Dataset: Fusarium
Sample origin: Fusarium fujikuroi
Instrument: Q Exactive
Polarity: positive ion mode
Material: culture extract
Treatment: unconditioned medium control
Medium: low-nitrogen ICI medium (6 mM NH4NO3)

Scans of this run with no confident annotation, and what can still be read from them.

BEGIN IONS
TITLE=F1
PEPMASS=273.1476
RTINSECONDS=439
71.0866 270 C5H11+
73.0658 624 C4H9O+
76.0403 142
81.0708 192 C6H9+ (loss of C11H12O3)
83.0864 196 C6H11+ (loss of C11H10O3)
99.0449 205 C5H7O2+ (loss of C12H14O)
101.0242 158 C4H5O3+ (loss of C13H16)
101.0605 999 C5H9O2+ (loss of C12H12O)
105.0706 428 C8H9+ (loss of C9H12O3)
107.0861 149 C8H11+ (loss of C9H10O3)
111.0447 191 C6H7O2+ (loss of C11H14O)
129.0915 342 C7H13O2+ (loss of C10H8O)
213.1278 372 C15H17O+ (loss of C2H4O2)
233.0811 229
241.1224 734 C16H17O2+ (loss of CH4O)
244.1319 922
253.1370 692
262.1422 153
END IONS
Tentative composition C17H21O3+. A better scan would help confirm this. Confidence 0.75.

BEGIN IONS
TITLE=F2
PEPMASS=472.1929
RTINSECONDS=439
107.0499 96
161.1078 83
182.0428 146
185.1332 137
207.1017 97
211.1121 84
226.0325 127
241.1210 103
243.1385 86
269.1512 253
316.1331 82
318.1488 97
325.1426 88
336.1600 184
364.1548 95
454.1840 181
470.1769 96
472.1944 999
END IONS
Losses from the precursor: H2O to 454.1840. By mass alone: 161.1078 C10H13N2+, 107.0499 C7H7O+. Candidate ion formulas, none certain: C21H34N3O5S2+, score 0.23. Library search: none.

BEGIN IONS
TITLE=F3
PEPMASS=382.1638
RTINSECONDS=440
95.0863 251 C7H11+
105.0705 748 C8H9+
121.0653 999 C8H9O+
123.1173 278 C9H15+
125.0965 410 C8H13O+
135.1175 297 C10H15+
183.1172 302 C14H15+ (loss of C8H9NO5)
185.1323 252 C14H17+ (loss of C8H7NO5)
203.1799 620
211.1122 920 C15H15O+ (loss of C7H9NO4)
212.1199 289 C15H16O+•
237.1283 267 C17H17O+ (loss of C5H7NO4)
239.1071 393 C16H15O2+ (loss of C6H9NO3)
265.1231 587 C18H17O2+ (loss of C4H7NO3)
288.1380 300 C20H18NO+ (loss of C2H6O4)
306.1495 594 C20H20NO2+ (loss of C2H4O3)
324.1595 448 C20H22NO3+ (loss of C2H2O2)
365.1763 572
END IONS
Composition C22H24NO5+; not identified further. A better scan would help confirm this. Confidence 0.94.

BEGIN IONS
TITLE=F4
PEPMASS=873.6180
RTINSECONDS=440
76.0404 39
158.0813 44 C7H12NO3+
209.1336 37
213.1640 34
227.1434 62 C16H19O+
319.2426 165 C24H31+
320.2458 44
337.2528 554 C24H33O+
338.2559 145
354.2792 293 C24H36NO+
355.2849 68
372.2893 77 C24H38NO2+
412.2849 999 C26H38NO3+
413.2882 288
414.2909 31
430.2953 166 C26H40NO4+
431.2980 37
488.2971 89
END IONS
Tentative composition C50H85N2O10+. A better scan would help confirm this. Confidence 0.73.
Candidates, with the chance of each: CC(CCC(=O)NCC(=O)OC1CCC2(C)C(C1)CC(O)C1C2CC(O)C2(C)C(C(C)CCC(=O)O)CCC12)C1CCC2C3C(O)CC4CC(O)CCC4(C)C3CC(O)C12C as [M+NH4]+, p=0.12 | CC(CCC(=O)NC(O)C(O)NC(=O)CCC(C)C1CCC2C3C(O)CC4CC(O)CCC4(C)C3CC(O)C12C)C1CCC2C3C(O)CC4CC(O)CCC4(C)C3CC(O)C12C as [M+H]+ (in silico), p=0.04 | CC(CCC(=O)OC1CCC2(C)C(C1)CC(O)C1C2CC(O)C2(C)C(C(C)CCC(=O)NCC(=O)O)CCC12)C1CCC2C3C(O)CC4CC(O)CCC4(C)C3CC(O)C12C as [M+NH4]+, p=0.03 | other, p=0.81

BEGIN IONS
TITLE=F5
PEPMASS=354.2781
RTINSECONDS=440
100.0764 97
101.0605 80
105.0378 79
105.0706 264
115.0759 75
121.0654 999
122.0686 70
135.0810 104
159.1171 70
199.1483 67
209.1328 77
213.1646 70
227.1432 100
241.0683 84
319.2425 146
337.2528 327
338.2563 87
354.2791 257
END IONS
Losses from the precursor: NH3 to 337.2528, H2O + NH3 to 319.2425. Candidate ion formulas, none certain: C24H36NO+, score 0.87. Top candidate: [M+H]+ of C24H35NO. Assuming C24H36NO+: main product ions: 337.2528 C24H33O+, 319.2425 C24H31+, 227.1432 C16H19O+, 213.1646 C16H21+, 209.1328 C16H17+, 199.1483 C15H19+, 159.1171 C12H15+, 135.0810 C9H11O+, 121.0654 C8H9O+, 105.0706 C8H9+, 100.0764 C5H10NO+. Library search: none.

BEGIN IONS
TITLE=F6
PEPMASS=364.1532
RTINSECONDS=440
73.0658 300 C4H9O+
83.0502 149 C5H7O+
101.0607 443 C5H9O2+
105.0708 668 C8H9+
115.0758 945 C6H11O2+
117.0555 248 C5H9O3+
121.0653 766 C8H9O+
129.0554 221 C6H9O3+
129.0919 150 C7H13O2+
143.0710 210 C7H11O3+
217.0502 780 C12H9O4+ (loss of C10H13N)
247.0599 682
263.1069 999 C18H15O2+ (loss of C4H7NO2)
264.1089 253
278.1546 207 C19H20NO+ (loss of C3H2O3)
306.1490 934 C20H20NO2+ (loss of C2H2O2)
318.1486 342 C21H20NO2+ (loss of CH2O2)
364.1525 288 C22H22NO4+ precursor
END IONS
Tentative composition C22H22NO4+. A better scan would help confirm this. Confidence 0.78.

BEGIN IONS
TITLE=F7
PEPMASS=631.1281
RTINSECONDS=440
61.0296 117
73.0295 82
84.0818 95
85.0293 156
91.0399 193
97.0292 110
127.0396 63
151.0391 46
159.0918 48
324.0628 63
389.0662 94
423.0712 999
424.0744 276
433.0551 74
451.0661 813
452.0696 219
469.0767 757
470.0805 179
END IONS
Losses from the precursor: C6H10O5 to 469.0767, C6H12O6 to 451.0661. By mass alone: 127.0396 C6H7O3+, 97.0292 C5H5O2+, 91.0399 C3H7O3+, 85.0293 C4H5O2+, 84.0818 C5H10N+, 73.0295 C3H5O2+, 61.0296 C2H5O2+. Formula: undetermined. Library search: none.

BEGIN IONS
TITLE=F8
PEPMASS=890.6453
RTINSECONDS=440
158.0814 23
217.0496 41 C12H9O4+
319.2427 78 C24H31+
337.2528 320 C24H33O+
338.2570 73
354.2790 191 C24H36NO+
355.2837 44
372.2898 75 C24H38NO2+
412.2848 999 C26H38NO3+
413.2881 273
424.2150 25
427.2676 37
430.2955 400 C26H40NO4+
431.2987 113
448.3062 95 C26H42NO5+
466.3158 54
488.2996 74
504.2614 27
END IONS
Tentative composition C50H88N3O10+. Another ion of the same compound would help confirm this. Confidence 0.60.

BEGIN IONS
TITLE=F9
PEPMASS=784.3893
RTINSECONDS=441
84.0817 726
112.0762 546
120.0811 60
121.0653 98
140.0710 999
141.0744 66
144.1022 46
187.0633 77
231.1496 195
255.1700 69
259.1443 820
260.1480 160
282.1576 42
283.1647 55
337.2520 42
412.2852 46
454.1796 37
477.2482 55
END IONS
By mass alone: 120.0811 C8H10N+, 84.0817 C5H10N+. Formula: undetermined. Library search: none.

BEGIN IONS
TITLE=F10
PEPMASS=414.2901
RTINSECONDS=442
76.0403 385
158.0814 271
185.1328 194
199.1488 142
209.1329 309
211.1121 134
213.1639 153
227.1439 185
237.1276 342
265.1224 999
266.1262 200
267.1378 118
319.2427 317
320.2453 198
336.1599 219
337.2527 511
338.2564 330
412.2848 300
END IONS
By mass alone: 76.0403 C2H6NO2+. Formula: undetermined. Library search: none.

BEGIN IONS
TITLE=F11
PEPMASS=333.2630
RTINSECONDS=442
73.0658 302 C4H9O+
81.0708 235 C6H9+
83.0864 174 C6H11+
95.0864 271 C7H11+
97.1021 224 C7H13+
101.0605 751 C5H9O2+
105.0706 158 C8H9+
109.1018 228 C8H13+
111.0446 190 C6H7O2+
121.0654 999 C8H9O+
123.1177 166 C9H15+
129.0552 487 C6H9O3+
129.0916 183 C7H13O2+
139.0760 135 C8H11O2+ (loss of C10H26O3)
141.0914 134 C8H13O2+ (loss of C10H24O3)
171.1019 216 C9H15O3+ (loss of C9H22O2)
219.2108 279 C16H27+ (loss of C2H10O5)
261.0735 177
END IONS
C18H37O5+; most likely C18H36O5 as [M+H]+. No structure assigned. Confidence 0.86.

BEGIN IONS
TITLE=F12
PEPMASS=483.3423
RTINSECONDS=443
76.0403 68 C2H6NO2+
126.0225 25
158.0814 56 C7H12NO3+ (*C(C)CCC(=O)NCC(=O)O)
159.1173 25
209.1332 47 C16H17+
213.1640 47 C16H21+
227.1434 65 C16H19O+
227.1789 38
319.2426 163 C24H31+ (loss of C2H16N2O6)
320.2462 38
337.2529 468 C24H33O+ (loss of C2H14N2O5)
338.2564 122
339.2654 24
412.2848 999 C26H38NO3+ (loss of H9NO3)
413.2881 335
414.2910 56
430.2955 146 C26H40NO4+ (loss of 2 H2O + NH3)
431.2980 55
END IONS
[M+NH4]+ of C26H43NO6, probably glycocholic acid, CC(CCC(=O)NCC(=O)O)C1CCC2C3C(O)CC4CC(O)CCC4(C)C3CC(O)C12C. Likely class: Steroids and steroid derivatives. Confidence 0.70.
Candidates for C26H43NO6 [M+NH4]+, with the chance of each: glycocholic acid, CC(CCC(=O)NCC(=O)O)C1CCC2C3C(O)CC4CC(O)CCC4(C)C3CC(O)C12C, p=0.70 | glycohyocholic acid, CC(CCC(=O)NCC(=O)O)C1CCC2C3C(O)C(O)C4CC(O)CCC4(C)C3CCC12C, p=0.06 | CC(CCC(=O)NCC(=O)O)C1CCC2C3(O)CCC4CC(O)CCC4(C)C3CC(O)C12C, p=0.03 | other, p=0.21

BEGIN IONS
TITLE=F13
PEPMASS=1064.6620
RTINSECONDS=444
227.1434 23
319.2424 74 C24H31+
337.2528 298 C24H33O+
338.2560 69
412.2848 999 C26H38NO3+
413.2880 290
414.2906 21
430.2953 122
431.2988 28
448.3053 34
546.3060 47
END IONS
Tentative composition C56H94N3O16+. Another ion of the same compound would help confirm this. Confidence 0.69.

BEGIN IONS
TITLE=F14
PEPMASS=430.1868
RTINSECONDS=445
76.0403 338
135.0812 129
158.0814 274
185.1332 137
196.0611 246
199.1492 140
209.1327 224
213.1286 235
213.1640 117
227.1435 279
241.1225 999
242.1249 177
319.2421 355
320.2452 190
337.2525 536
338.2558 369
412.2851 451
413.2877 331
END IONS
By mass alone: 135.0812 C9H11O+, 76.0403 C2H6NO2+. Formula: undetermined. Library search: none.

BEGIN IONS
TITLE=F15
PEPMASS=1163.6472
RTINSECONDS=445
158.0815 34
199.1492 21
209.1326 54 C16H17+
213.1633 23
227.1433 63 C16H19O+
319.2422 162 C24H31+
320.2453 41
337.2527 474 C24H33O+
338.2562 100
412.2848 999 C26H38NO3+
413.2882 250
430.2953 52 C26H40NO4+
END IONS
Tentative composition C60H95N2O20+. Another ion of the same compound would help confirm this. Confidence 0.72.

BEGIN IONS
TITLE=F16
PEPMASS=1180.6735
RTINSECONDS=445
227.1437 27
319.2421 77 C24H31+
337.2528 309 C24H33O+
338.2559 69
412.2848 999 C26H38NO3+
413.2881 280
430.2953 103
431.2976 26
448.3073 32
546.3066 49
END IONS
C60H98N3O20+; most likely C30H47NO10 as [2M+NH4]+. No structure assigned. Another ion of the same compound would help confirm this. Confidence 0.71.

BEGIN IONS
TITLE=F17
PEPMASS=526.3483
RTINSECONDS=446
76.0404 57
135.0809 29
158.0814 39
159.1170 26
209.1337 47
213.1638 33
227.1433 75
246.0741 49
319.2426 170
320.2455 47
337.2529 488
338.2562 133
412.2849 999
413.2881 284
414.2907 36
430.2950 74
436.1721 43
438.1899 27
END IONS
By mass alone: 76.0404 C2H6NO2+. Candidate ion formulas, none certain: C27H48N3O7+, score 0.11. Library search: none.

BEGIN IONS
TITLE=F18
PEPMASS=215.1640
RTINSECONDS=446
69.0709 360 C5H9+ (loss of C7H14O3)
73.0658 242 C4H9O+ (loss of C8H14O2)
81.0708 364 C6H9+ (loss of C6H14O3)
83.0864 445 C6H11+ (loss of C6H12O3)
85.0656 531 C5H9O+ (loss of C7H14O2)
95.0864 320 C7H11+ (loss of C5H12O3)
97.0656 238 C6H9O+ (loss of C6H14O2)
99.0812 599 C6H11O+ (loss of C6H12O2)
101.0605 650 C5H9O2+ (loss of C7H14O)
115.0758 407 C6H11O2+ (loss of C6H12O)
121.1017 235 C9H13+ (loss of C3H10O3)
123.0809 286
127.0759 253 C7H11O2+ (loss of C5H12O)
137.1329 427 C10H17+ (loss of C2H6O3)
161.1327 999 C12H17+ (loss of 3 H2O)
179.1434 907 C12H19O+ (loss of 2 H2O)
196.0609 281
197.1537 281 C12H21O2+ (loss of H2O)
END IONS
Tentative composition C12H23O3+. This spectrum alone may not be enough to confirm it. Confidence 0.82.

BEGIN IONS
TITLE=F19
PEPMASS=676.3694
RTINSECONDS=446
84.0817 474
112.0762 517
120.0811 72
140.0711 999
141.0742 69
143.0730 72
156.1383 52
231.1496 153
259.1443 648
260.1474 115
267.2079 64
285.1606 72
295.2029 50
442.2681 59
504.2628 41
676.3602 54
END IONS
By mass alone: 120.0811 C8H10N+, 84.0817 C5H10N+. Formula: undetermined. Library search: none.

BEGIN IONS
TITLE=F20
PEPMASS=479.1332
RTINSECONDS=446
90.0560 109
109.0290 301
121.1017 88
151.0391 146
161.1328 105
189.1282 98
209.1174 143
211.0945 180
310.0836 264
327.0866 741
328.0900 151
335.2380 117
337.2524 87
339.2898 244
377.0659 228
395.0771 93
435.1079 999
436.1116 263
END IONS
By mass alone: 161.1328 C12H17+, 121.1017 C9H13+, 109.0290 C6H5O2+, 90.0560 C3H8NO2+. Formula: undetermined. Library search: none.

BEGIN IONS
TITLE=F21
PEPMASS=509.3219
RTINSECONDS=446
76.0403 153 C2H6NO2+
109.0290 67 C6H5O2+
117.0553 63 C5H9O3+
158.0815 123 C7H12NO3+
159.1169 68 C12H15+
199.1488 60 C15H19+
209.1338 138 C16H17+
213.1639 90 C16H21+
227.1435 198 C16H19O+
319.2423 337 C24H31+ (loss of C3H14N2O7)
320.2466 80
337.2530 721 C24H33O+ (loss of C3H12N2O6)
338.2564 185
412.2847 999 C26H38NO3+ (loss of CH7NO4)
413.2880 300
430.2948 90 C26H40NO4+ (loss of CH5NO3)
474.2019 79
474.2734 61
END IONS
Tentative composition C27H45N2O7+. Confidence 0.51.

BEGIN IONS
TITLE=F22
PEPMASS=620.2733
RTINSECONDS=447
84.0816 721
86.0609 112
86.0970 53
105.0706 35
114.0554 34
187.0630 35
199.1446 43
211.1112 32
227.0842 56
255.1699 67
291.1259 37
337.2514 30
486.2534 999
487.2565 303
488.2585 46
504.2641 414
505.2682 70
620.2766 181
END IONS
By mass alone: 86.0970 C5H12N+, 86.0609 C4H8NO+, 84.0816 C5H10N+. Formula: undetermined. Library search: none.

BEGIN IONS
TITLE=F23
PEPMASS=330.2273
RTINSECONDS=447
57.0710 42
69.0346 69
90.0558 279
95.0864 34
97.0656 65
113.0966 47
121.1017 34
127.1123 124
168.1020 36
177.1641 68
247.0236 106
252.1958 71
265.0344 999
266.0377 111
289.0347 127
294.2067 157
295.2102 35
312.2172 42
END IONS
Composition C17H32NO5+; not identified further. Much of the strong signal is not assigned to this ion.

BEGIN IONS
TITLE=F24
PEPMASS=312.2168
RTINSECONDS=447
73.0659 439 C4H9O+
81.0709 262 C6H9+
90.0558 710 C3H8NO2+
97.0655 266 C6H9O+
105.0704 390 C8H9+
107.0863 262 C8H11+
115.0759 352 C6H11O2+ (loss of C11H19NO2)
121.0653 391 C8H9O+ (loss of C9H21NO3)
127.1124 435 C8H15O+ (loss of C9H15NO3)
143.1073 337 C8H15O2+ (loss of C9H15NO2)
181.0861 298 C10H13O3+ (loss of C7H17NO)
190.9869 303
208.9976 424
213.0662 999
239.0887 432
268.1083 854
294.2069 385 C17H28NO3+ (loss of H2O)
296.1033 352
END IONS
C17H30NO4+; most likely C17H29NO4 as [M+H]+. No structure assigned. Likely class: Carboxylic acids and derivatives. Confidence 0.87.

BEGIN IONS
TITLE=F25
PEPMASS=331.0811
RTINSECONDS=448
69.0345 67 C4H5O+
90.0558 106
97.0656 27
127.1122 48
177.1640 29
237.0395 24
247.0236 119 C12H7O6+ (loss of C5H8O)
252.1960 26
263.0552 30
265.0344 999 C12H9O7+ (loss of C5H6)
266.0376 143
289.0345 128 C14H9O7+ (loss of C3H6)
290.0378 23
294.2068 61
331.0815 65 C17H15O7+ precursor
END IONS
Tentative composition C17H15O7+. Confidence 0.79.
